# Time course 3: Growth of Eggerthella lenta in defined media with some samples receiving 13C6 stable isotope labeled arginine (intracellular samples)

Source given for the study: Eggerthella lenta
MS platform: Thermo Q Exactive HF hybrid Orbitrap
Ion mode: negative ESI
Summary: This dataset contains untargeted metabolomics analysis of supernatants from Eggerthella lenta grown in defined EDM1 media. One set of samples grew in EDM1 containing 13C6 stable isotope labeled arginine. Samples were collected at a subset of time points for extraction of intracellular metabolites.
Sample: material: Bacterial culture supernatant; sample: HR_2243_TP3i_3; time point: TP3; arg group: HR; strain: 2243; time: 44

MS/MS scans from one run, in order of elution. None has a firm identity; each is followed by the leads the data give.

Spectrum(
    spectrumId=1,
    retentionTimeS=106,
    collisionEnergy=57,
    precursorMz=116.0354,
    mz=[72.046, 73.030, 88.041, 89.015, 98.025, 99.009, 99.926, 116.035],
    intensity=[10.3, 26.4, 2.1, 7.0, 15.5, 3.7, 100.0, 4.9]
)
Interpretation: The ion is C4H6NO3-. Much of the strong signal is not assigned to this ion. The spectrum may be mixed.

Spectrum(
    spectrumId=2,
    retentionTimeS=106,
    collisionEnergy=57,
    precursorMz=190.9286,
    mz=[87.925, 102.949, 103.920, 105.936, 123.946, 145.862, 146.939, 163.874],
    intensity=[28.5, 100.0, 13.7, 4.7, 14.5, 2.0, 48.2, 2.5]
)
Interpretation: Reads as inorganic or metal-containing ion.

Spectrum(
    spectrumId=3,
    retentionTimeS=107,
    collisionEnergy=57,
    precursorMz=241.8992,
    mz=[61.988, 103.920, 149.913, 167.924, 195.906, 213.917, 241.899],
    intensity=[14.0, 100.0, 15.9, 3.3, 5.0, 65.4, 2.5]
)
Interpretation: Reads as inorganic or metal-containing ion.

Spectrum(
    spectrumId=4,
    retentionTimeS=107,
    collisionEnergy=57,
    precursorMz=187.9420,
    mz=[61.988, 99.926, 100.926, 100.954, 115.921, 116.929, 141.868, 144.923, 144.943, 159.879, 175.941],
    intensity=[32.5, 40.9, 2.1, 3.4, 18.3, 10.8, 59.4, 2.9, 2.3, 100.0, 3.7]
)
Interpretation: Reads as inorganic or metal-containing ion. The spectrum may be mixed.

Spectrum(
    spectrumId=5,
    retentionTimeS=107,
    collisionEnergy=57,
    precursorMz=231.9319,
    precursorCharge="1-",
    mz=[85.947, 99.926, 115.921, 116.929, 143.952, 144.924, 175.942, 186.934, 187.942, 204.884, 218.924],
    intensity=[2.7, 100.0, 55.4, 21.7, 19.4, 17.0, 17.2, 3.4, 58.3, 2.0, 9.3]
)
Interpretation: Reads as inorganic or metal-containing ion.

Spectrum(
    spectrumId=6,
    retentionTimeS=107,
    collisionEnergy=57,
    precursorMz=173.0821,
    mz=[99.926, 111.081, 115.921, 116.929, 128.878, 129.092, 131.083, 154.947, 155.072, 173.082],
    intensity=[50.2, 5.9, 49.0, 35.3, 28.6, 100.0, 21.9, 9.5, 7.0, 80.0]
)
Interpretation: C8H13O4-; most likely C8H14O4 as [M-H]-. No structure assigned. Much of the strong signal is not assigned to this ion.

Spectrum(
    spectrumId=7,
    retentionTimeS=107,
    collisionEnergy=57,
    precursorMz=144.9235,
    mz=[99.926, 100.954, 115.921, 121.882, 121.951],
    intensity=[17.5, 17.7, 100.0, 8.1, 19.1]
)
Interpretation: Reads as inorganic or metal-containing ion.

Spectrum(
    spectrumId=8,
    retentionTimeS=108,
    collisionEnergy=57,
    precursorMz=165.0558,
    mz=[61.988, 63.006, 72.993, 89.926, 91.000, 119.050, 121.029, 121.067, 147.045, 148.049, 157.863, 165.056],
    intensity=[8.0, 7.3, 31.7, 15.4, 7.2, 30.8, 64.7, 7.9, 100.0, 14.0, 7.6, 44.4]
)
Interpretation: The ion is C9H9O3-. A better scan would help confirm this. The spectrum may be mixed.
Peak assignments: 72.993: C2HO3- (loss of C7H8) | 119.050: C8H7O- (loss of CH2O2) | 121.029: C7H5O2- (loss of C2H4O) | 121.067: C8H9O- (loss of CO2) | 147.045: C9H7O2- (loss of H2O) | 165.056: precursor

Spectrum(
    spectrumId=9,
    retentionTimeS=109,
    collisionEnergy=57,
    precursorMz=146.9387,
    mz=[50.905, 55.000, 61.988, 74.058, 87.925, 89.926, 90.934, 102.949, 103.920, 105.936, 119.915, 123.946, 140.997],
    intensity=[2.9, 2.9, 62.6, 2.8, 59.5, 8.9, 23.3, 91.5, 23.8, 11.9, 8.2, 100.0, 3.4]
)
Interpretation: Reads as inorganic or metal-containing ion.

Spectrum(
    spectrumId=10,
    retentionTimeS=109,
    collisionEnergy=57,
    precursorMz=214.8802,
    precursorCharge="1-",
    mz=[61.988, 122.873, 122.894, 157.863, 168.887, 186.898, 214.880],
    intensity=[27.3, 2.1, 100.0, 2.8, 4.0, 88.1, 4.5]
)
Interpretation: Reads as inorganic or metal-containing ion.

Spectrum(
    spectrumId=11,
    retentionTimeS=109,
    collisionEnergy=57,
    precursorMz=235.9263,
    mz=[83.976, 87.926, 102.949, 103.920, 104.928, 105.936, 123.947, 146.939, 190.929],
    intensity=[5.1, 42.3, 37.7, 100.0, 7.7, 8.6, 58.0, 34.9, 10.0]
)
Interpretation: Reads as inorganic or metal-containing ion.

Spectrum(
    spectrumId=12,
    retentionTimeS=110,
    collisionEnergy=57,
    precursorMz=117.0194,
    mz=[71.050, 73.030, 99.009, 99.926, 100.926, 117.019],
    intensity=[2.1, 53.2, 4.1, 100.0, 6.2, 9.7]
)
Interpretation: [M-H]- of C4H6O4, probably Succinic acid, O=C(O)CCC(=O)O. The spectrum may be mixed.

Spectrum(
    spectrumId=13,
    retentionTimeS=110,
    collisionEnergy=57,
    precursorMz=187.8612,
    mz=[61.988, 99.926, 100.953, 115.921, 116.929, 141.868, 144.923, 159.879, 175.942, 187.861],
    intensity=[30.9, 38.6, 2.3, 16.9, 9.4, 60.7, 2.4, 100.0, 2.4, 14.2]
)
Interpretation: Reads as inorganic or metal-containing ion.

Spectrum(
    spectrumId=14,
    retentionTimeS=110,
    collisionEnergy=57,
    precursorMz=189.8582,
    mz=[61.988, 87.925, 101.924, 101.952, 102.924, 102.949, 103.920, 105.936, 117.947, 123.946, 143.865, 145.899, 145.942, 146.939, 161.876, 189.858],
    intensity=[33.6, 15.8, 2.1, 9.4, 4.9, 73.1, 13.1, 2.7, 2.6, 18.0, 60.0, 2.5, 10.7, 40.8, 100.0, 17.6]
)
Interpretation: Reads as inorganic or metal-containing ion.

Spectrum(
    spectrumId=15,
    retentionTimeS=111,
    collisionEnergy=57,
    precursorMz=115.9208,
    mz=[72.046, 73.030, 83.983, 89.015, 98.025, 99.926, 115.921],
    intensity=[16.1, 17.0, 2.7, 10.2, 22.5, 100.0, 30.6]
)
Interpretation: No confident match or formula. The spectrum may be mixed.
